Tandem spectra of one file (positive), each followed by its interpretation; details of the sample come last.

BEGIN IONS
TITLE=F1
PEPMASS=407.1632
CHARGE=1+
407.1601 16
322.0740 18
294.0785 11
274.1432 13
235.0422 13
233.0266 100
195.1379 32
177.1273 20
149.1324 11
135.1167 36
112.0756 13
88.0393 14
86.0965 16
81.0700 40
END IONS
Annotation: Ion C20H27N2O5S+, likely [M+H]+ of C20H26N2O5S; structure open. This scan alone may not settle the call. It comes off at 210 s.
Assigned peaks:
81.0700 C6H9+
86.0965 C5H12N+
88.0393 C3H6NO2+
112.0756 C6H10NO+
135.1167 C10H15+
149.1324 C11H17+
177.1273 C12H17O+
195.1379 C12H19O2+
233.0266 C12H9O3S+
235.0422 C12H11O3S+
274.1432 C16H20NO3+
294.0785 C14H16NO4S+
322.0740 C15H16NO5S+ (loss of C5H11N)
407.1601 C20H27N2O5S+ (precursor)

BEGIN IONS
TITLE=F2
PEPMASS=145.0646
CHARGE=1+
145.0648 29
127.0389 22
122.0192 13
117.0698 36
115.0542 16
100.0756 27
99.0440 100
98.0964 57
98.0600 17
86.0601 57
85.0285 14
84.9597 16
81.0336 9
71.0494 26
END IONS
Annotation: Ion formula probably C10H9O+. Some main peaks are unassigned, so the spectrum may be mixed. It comes off at 211 s.

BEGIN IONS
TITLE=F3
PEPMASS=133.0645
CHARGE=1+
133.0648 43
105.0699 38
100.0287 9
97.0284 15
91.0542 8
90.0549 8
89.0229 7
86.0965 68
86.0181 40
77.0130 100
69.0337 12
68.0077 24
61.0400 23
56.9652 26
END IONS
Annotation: Neutral losses: CO to 105.0699. Low-mass fragments fit 105.0699 C8H9+, 91.0542 C7H7+, 86.0965 C5H12N+, 69.0337 C4H5O+. Formula: undetermined. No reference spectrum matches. It comes off at 211 s.

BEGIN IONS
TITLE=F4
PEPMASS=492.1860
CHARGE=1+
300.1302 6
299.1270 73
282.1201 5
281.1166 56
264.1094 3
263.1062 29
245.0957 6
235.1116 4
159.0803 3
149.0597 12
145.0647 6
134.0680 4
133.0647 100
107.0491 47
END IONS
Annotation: [M+NH4]+ of C24H26O10; a weak lead is Enterolactone 3''-glucuronide, O=C1OCC(Cc2cccc(OC3OC(C(=O)O)C(O)C(O)C3O)c2)C1Cc1cccc(O)c1 or something close to it. It comes off at 211 s.
Assigned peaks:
107.0491 C7H7O+
133.0647 C9H9O+
145.0647 C10H9O+
149.0597 C9H9O2+
235.1116 C17H15O+
245.0957 C18H13O+
263.1062 C18H15O2+
281.1166 C18H17O3+
299.1270 C18H19O4+
Ranked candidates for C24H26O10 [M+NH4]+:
Enterolactone 3''-glucuronide, O=C1OCC(Cc2cccc(OC3OC(C(=O)O)C(O)C(O)C3O)c2)C1Cc1cccc(O)c1 (26%)
Enterolactone 3'-glucuronide, O=C1OCC(Cc2cccc(O)c2)C1Cc1cccc(OC2OC(C(=O)O)C(O)C(O)C2O)c1 (24%)
something else (50%)

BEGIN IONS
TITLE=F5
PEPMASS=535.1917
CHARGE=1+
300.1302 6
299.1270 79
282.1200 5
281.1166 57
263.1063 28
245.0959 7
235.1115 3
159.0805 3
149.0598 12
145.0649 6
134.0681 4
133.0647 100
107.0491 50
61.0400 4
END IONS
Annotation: Low-mass fragments fit 107.0491 C7H7O+. Tentative formulas, best first: C25H31N2O11+, score 0.48. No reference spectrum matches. It comes off at 211 s.

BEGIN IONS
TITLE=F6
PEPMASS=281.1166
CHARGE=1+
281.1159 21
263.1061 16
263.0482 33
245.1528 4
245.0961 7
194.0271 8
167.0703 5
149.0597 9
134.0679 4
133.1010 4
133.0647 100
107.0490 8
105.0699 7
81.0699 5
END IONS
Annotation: The ion is C18H17O3+. Likely class: Furanoid lignans. It comes off at 212 s.
Assigned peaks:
81.0699 C6H9+
105.0699 C8H9+
107.0490 C7H7O+
133.0647 C9H9O+
133.1010 C10H13+
149.0597 C9H9O2+
167.0703 C9H11O3+
245.0961 C18H13O+ (loss of 2 H2O)
263.1061 C18H15O2+ (loss of H2O)
281.1159 C18H17O3+ (precursor)
Ranked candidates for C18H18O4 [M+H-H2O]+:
Enterolactone, O=C1OCC(Cc2cccc(O)c2)C1Cc1cccc(O)c1 (30%)
something else (70%)

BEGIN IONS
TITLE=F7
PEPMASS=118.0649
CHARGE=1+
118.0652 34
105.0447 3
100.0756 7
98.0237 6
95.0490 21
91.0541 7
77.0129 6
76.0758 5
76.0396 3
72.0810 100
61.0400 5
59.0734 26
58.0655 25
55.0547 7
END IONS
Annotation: Ion formula probably C8H8N+. It comes off at 212 s.

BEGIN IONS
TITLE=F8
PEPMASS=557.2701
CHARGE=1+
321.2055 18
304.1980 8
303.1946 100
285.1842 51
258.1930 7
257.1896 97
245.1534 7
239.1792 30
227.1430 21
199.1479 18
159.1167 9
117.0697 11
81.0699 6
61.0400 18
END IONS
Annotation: Low-mass fragments fit 159.1167 C12H15+, 117.0697 C9H9+, 81.0699 C6H9+. Tentative formulas, best first: C26H41N2O11+, score 0.36. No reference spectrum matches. It comes off at 213 s.

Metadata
Source: Homo sapiens
Instrument: Q Exactive
This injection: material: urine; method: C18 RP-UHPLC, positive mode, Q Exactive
Study: IIN - Seed Urine Data
MassIVE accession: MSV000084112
